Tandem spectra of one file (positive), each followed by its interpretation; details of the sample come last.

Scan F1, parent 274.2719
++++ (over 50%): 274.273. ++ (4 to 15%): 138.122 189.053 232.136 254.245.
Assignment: Ion formula probably C16H36NO2+. This scan alone may not settle the call. Elutes at 558 s.

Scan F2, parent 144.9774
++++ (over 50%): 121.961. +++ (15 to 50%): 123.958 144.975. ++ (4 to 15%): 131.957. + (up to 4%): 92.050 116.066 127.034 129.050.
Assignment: Reads as inorganic or metal-containing ion. Elutes at 566 s.

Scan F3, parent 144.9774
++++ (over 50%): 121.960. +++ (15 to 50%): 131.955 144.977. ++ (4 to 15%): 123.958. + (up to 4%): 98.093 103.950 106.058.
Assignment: Reads as inorganic or metal-containing ion. Elutes at 579 s.

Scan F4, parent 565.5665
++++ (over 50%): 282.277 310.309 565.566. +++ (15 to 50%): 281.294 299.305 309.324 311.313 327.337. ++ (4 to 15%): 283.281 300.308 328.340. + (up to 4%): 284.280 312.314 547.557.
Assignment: [M+H]+ of C36H72N2O2; probably N-[2-(hexadecanoylamino)ethyl]octadecanamide, CCCCCCCCCCCCCCCCCC(=O)NCCNC(=O)CCCCCCCCCCCCCCC or a near isomer. Elutes at 568 s.
Peak formulas, by exact mass: 565.566: C36H73N2O2+ precursor | 327.337: C20H43N2O+ | 310.309: C20H40NO+ | 309.324: C20H41N2+ | 299.305: C18H39N2O+ | 282.277: C18H36NO+ | 281.294: C18H37N2+
Ranked candidates for C36H72N2O2 [M+H]+: N-[2-(hexadecanoylamino)ethyl]octadecanamide, CCCCCCCCCCCCCCCCCC(=O)NCCNC(=O)CCCCCCCCCCCCCCC (0.73) | not listed (0.27)

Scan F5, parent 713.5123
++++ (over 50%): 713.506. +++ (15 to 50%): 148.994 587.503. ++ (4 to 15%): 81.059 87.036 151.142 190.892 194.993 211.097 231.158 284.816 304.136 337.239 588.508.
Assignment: Ion formula probably C40H74O8P+. Elutes at 537 s.

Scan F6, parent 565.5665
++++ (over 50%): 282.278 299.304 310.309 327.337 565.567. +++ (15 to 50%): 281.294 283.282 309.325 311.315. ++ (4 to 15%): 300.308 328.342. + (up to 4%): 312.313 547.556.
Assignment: [M+H]+ of C36H72N2O2; probably N-[2-(hexadecanoylamino)ethyl]octadecanamide, CCCCCCCCCCCCCCCCCC(=O)NCCNC(=O)CCCCCCCCCCCCCCC or a near isomer. Elutes at 569 s.
Peak formulas, by exact mass: 565.567: C36H73N2O2+ precursor | 327.337: C20H43N2O+ | 310.309: C20H40NO+ | 309.325: C20H41N2+ | 299.304: C18H39N2O+ | 282.278: C18H36NO+ | 281.294: C18H37N2+
Ranked candidates for C36H72N2O2 [M+H]+: N-[2-(hexadecanoylamino)ethyl]octadecanamide, CCCCCCCCCCCCCCCCCC(=O)NCCNC(=O)CCCCCCCCCCCCCCC (0.73) | not listed (0.27)

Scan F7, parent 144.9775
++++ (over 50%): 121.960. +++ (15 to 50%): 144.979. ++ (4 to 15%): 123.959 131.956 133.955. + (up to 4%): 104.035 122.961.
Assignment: Reads as inorganic or metal-containing ion. Elutes at 559 s.

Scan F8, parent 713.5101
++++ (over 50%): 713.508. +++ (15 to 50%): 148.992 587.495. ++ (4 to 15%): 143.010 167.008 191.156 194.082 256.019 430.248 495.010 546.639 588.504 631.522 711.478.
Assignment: Ion formula probably C40H74O8P+. This scan alone may not settle the call. Elutes at 539 s.

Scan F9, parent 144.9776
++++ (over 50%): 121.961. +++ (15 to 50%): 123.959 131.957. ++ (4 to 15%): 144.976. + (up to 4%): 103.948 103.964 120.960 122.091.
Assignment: Reads as inorganic or metal-containing ion. Elutes at 563 s.

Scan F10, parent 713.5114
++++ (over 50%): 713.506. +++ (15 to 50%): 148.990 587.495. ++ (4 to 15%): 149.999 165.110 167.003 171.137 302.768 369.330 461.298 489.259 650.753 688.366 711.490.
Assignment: Ion formula probably C40H74O8P+. Elutes at 539 s.

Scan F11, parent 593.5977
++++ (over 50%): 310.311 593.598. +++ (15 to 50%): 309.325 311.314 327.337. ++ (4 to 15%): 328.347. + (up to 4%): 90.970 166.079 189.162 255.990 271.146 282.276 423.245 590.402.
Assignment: [M+H]+ of C38H76N2O2; probably CCCCCCCCCCCCCCCCCC(=O)NCCNC(=O)CCCCCCCCCCCCCCCCC or a near isomer. Elutes at 580 s.
Peak formulas, by exact mass: 593.598: C38H77N2O2+ precursor | 327.337: C20H43N2O+ | 310.311: C20H40NO+ | 309.325: C20H41N2+
Ranked candidates for C38H76N2O2 [M+H]+: CCCCCCCCCCCCCCCCCC(=O)NCCNC(=O)CCCCCCCCCCCCCCCCC (0.73) | not listed (0.27)

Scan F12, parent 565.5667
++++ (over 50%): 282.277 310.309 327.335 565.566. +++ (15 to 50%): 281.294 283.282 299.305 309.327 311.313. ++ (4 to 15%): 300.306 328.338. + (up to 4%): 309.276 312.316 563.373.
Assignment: [M+H]+ of C36H72N2O2; probably N-[2-(hexadecanoylamino)ethyl]octadecanamide, CCCCCCCCCCCCCCCCCC(=O)NCCNC(=O)CCCCCCCCCCCCCCC or a near isomer. Elutes at 565 s.
Peak formulas, by exact mass: 565.566: C36H73N2O2+ precursor | 327.335: C20H43N2O+ | 310.309: C20H40NO+ | 309.327: C20H41N2+ | 299.305: C18H39N2O+ | 282.277: C18H36NO+ | 281.294: C18H37N2+
Ranked candidates for C36H72N2O2 [M+H]+: N-[2-(hexadecanoylamino)ethyl]octadecanamide, CCCCCCCCCCCCCCCCCC(=O)NCCNC(=O)CCCCCCCCCCCCCCC (0.73) | not listed (0.27)

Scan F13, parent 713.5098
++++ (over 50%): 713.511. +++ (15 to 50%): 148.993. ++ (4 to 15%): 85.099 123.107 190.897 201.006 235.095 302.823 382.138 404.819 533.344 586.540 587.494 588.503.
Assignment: Ion formula probably C40H74O8P+. This scan alone may not settle the call. Elutes at 529 s.

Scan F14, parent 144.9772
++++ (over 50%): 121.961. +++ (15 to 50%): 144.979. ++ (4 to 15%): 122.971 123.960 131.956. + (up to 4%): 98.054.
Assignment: Reads as inorganic or metal-containing ion. This scan alone may not settle the call. Elutes at 527 s.

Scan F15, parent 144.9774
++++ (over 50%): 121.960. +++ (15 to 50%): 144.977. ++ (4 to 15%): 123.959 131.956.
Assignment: Reads as inorganic or metal-containing ion. This scan alone may not settle the call. Elutes at 560 s.

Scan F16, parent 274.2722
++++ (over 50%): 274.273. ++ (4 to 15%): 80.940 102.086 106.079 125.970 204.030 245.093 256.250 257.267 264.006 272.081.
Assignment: Composition C16H36NO2+; not identified further. This scan alone may not settle the call. Elutes at 546 s.

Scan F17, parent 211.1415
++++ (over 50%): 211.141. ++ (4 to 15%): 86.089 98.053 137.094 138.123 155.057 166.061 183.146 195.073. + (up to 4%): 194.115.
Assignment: Ion formula probably C9H20N2NaO2+. Elutes at 541 s.

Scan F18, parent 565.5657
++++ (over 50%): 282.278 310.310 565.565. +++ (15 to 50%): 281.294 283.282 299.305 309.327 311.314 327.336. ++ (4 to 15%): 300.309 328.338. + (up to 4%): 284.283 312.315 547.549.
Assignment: [M+H]+ of C36H72N2O2; probably N-[2-(hexadecanoylamino)ethyl]octadecanamide, CCCCCCCCCCCCCCCCCC(=O)NCCNC(=O)CCCCCCCCCCCCCCC or a near isomer. Elutes at 571 s.
Peak formulas, by exact mass: 565.565: C36H73N2O2+ precursor | 327.336: C20H43N2O+ | 310.310: C20H40NO+ | 309.327: C20H41N2+ | 299.305: C18H39N2O+ | 282.278: C18H36NO+ | 281.294: C18H37N2+
Ranked candidates for C36H72N2O2 [M+H]+: N-[2-(hexadecanoylamino)ethyl]octadecanamide, CCCCCCCCCCCCCCCCCC(=O)NCCNC(=O)CCCCCCCCCCCCCCC (0.73) | not listed (0.27)

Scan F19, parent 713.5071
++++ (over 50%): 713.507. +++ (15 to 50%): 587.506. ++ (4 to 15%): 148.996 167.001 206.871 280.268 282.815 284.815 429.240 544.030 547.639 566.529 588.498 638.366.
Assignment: Ion formula probably C40H74O8P+. This scan alone may not settle the call. Elutes at 538 s.

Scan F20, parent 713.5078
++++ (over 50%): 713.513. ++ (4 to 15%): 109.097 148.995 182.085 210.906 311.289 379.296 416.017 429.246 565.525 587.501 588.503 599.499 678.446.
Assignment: Ion formula probably C40H74O8P+. This scan alone may not settle the call. Elutes at 533 s.

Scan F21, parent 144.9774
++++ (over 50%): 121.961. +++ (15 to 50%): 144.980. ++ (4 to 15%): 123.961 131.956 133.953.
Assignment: Reads as inorganic or metal-containing ion. Elutes at 527 s.

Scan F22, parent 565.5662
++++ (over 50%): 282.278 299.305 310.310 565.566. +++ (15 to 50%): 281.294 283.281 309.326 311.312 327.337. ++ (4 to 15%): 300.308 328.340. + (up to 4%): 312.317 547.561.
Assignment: [M+H]+ of C36H72N2O2; probably N-[2-(hexadecanoylamino)ethyl]octadecanamide, CCCCCCCCCCCCCCCCCC(=O)NCCNC(=O)CCCCCCCCCCCCCCC or a near isomer. Elutes at 570 s.
Peak formulas, by exact mass: 565.566: C36H73N2O2+ precursor | 327.337: C20H43N2O+ | 310.310: C20H40NO+ | 309.326: C20H41N2+ | 299.305: C18H39N2O+ | 282.278: C18H36NO+ | 281.294: C18H37N2+
Ranked candidates for C36H72N2O2 [M+H]+: N-[2-(hexadecanoylamino)ethyl]octadecanamide, CCCCCCCCCCCCCCCCCC(=O)NCCNC(=O)CCCCCCCCCCCCCCC (0.73) | not listed (0.27)

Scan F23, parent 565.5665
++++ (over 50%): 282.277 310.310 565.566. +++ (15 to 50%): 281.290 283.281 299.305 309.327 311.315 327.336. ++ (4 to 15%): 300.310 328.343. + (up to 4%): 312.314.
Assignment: [M+H]+ of C36H72N2O2; probably N-[2-(hexadecanoylamino)ethyl]octadecanamide, CCCCCCCCCCCCCCCCCC(=O)NCCNC(=O)CCCCCCCCCCCCCCC or a near isomer. Elutes at 572 s.
Peak formulas, by exact mass: 565.566: C36H73N2O2+ precursor | 327.336: C20H43N2O+ | 310.310: C20H40NO+ | 309.327: C20H41N2+ | 299.305: C18H39N2O+ | 282.277: C18H36NO+
Ranked candidates for C36H72N2O2 [M+H]+: N-[2-(hexadecanoylamino)ethyl]octadecanamide, CCCCCCCCCCCCCCCCCC(=O)NCCNC(=O)CCCCCCCCCCCCCCC (0.73) | not listed (0.27)

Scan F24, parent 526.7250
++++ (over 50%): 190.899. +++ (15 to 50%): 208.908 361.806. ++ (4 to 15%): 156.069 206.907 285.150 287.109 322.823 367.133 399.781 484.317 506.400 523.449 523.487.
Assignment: Reads as inorganic or metal-containing ion. This scan alone may not settle the call. Elutes at 542 s.

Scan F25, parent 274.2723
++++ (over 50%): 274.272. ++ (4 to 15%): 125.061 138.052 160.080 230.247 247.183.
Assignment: Ion formula probably C16H36NO2+. This scan alone may not settle the call. Elutes at 540 s.

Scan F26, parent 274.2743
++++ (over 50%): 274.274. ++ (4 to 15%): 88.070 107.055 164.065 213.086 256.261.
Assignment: Composition C16H36NO2+; not identified further. Elutes at 526 s.

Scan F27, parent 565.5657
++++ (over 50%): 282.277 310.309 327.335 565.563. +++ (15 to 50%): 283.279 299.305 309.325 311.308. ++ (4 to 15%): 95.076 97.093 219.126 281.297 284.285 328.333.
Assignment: [M+H]+ of C36H72N2O2; probably N-[2-(hexadecanoylamino)ethyl]octadecanamide, CCCCCCCCCCCCCCCCCC(=O)NCCNC(=O)CCCCCCCCCCCCCCC or a near isomer. Elutes at 563 s.
Peak formulas, by exact mass: 565.563: C36H73N2O2+ precursor | 327.335: C20H43N2O+ | 310.309: C20H40NO+ | 309.325: C20H41N2+ | 299.305: C18H39N2O+ | 282.277: C18H36NO+
Ranked candidates for C36H72N2O2 [M+H]+: N-[2-(hexadecanoylamino)ethyl]octadecanamide, CCCCCCCCCCCCCCCCCC(=O)NCCNC(=O)CCCCCCCCCCCCCCC (0.72) | not listed (0.28)

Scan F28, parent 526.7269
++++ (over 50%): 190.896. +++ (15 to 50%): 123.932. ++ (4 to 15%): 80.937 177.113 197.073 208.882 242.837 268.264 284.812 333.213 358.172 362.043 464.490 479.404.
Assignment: Reads as inorganic or metal-containing ion. This scan alone may not settle the call. Elutes at 539 s.

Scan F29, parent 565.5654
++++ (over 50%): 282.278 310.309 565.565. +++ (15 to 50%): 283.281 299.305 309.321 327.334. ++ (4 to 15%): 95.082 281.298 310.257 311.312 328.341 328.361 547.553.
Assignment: [M+H]+ of C36H72N2O2; probably N-[2-(hexadecanoylamino)ethyl]octadecanamide, CCCCCCCCCCCCCCCCCC(=O)NCCNC(=O)CCCCCCCCCCCCCCC or a near isomer. Class: Fatty Acyls. This scan alone may not settle the call. Elutes at 563 s.
Peak formulas, by exact mass: 565.565: C36H73N2O2+ precursor | 547.553: C36H71N2O+ | 327.334: C20H43N2O+ | 310.309: C20H40NO+ | 299.305: C18H39N2O+ | 282.278: C18H36NO+
Ranked candidates for C36H72N2O2 [M+H]+: N-[2-(hexadecanoylamino)ethyl]octadecanamide, CCCCCCCCCCCCCCCCCC(=O)NCCNC(=O)CCCCCCCCCCCCCCC (0.74) | not listed (0.26)

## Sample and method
Organism listed for the study: Homo sapiens
Acquired on: maXis
Preparation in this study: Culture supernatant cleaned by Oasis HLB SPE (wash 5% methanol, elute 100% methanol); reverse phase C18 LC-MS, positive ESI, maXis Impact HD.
Strain: Helicobacter pullorum MIT 98-5489
Material: culture supernatant
Setting: aerobic
Method: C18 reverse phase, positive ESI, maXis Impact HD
Medium: tryptic soy broth
Extract: SPE, 100% methanol elution
Data set: HMP cultures full set
